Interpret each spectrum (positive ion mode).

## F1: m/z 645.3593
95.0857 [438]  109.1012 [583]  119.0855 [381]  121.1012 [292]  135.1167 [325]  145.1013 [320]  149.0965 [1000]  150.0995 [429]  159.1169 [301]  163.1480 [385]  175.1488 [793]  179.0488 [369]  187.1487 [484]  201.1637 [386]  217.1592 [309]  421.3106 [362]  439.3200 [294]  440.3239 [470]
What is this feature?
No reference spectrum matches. Formula candidates: C31H53N2O12+ (100% of fragment height). Low-mass fragments fit 163.1480 C12H19+, 159.1169 C12H15+, 149.0965 C10H13O+, 145.1013 C11H13+, 135.1167 C10H15+, 121.1012 C9H13+, 119.0855 C9H11+, 109.1012 C8H13+, 95.0857 C7H11+. It comes off at 253 s.

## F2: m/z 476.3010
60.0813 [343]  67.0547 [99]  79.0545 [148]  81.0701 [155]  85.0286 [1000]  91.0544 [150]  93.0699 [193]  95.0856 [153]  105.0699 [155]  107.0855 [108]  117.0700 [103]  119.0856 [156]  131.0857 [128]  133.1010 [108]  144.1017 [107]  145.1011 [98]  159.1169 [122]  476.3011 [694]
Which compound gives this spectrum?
Tentatively the lipid CAR 20:6;O2 (C27H41NO6, [M+H]+). Confidence 0.70. It comes off at 255 s.
Peak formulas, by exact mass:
- m/z 60.0813 C3H10N+
- m/z 67.0547 C5H7+
- m/z 79.0545 C6H7+
- m/z 81.0701 C6H9+
- m/z 85.0286 C4H5O2+
- m/z 91.0544 C7H7+
- m/z 93.0699 C7H9+
- m/z 95.0856 C7H11+
- m/z 105.0699 C8H9+
- m/z 107.0855 C8H11+
- m/z 117.0700 C9H9+
- m/z 119.0856 C9H11+
- m/z 131.0857 C10H11+
- m/z 133.1010 C10H13+
- m/z 144.1017 C7H14NO2+
- m/z 145.1011 C11H13+
- m/z 159.1169 C12H15+
- m/z 476.3011 precursor

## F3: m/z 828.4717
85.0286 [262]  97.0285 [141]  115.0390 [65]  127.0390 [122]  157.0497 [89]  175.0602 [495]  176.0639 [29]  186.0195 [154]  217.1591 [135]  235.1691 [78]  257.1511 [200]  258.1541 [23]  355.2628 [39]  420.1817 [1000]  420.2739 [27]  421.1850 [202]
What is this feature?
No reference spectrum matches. No confident formula. Low-mass fragments fit 127.0390 C6H7O3+, 115.0390 C5H7O3+, 97.0285 C5H5O2+, 85.0286 C4H5O2+. It comes off at 258 s.

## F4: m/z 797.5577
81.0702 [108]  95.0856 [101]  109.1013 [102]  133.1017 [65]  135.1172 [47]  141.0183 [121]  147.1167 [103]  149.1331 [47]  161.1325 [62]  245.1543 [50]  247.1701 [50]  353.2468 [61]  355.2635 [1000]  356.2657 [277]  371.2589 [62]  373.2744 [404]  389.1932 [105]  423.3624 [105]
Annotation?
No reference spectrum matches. No confident formula. Low-mass fragments fit 161.1325 C12H17+, 147.1167 C11H15+, 133.1017 C10H13+, 109.1013 C8H13+, 95.0856 C7H11+, 81.0702 C6H9+. It comes off at 258 s.

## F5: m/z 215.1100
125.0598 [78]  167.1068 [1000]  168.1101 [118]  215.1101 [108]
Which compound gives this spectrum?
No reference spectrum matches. Formula candidates: C11H19O2S+ (81% of fragment height). Under C11H19O2S+: main product ions: 167.1068 C10H15O2+, 125.0598 C7H9O2+. Precursor loses CH4S to 167.1068. It comes off at 265 s.

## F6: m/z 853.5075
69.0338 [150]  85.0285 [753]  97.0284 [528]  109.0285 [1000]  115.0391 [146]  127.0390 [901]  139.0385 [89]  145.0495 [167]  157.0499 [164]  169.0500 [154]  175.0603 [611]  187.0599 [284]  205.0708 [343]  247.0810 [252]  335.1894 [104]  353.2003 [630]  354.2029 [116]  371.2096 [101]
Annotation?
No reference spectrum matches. No confident formula. Low-mass fragments fit 127.0390 C6H7O3+, 115.0391 C5H7O3+, 109.0285 C6H5O2+, 97.0284 C5H5O2+, 85.0285 C4H5O2+, 69.0338 C4H5O+. It comes off at 280 s.

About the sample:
Source: Mus musculus
Mass spectrometer: Q Exactive
Study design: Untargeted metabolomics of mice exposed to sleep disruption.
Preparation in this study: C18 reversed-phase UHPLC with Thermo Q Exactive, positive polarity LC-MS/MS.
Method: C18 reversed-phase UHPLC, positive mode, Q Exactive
Strain: C57BL/6N
Treatment: sleep disruption (group not specified)
Title: ONR MouseStudy
Keywords: Sleep disruption
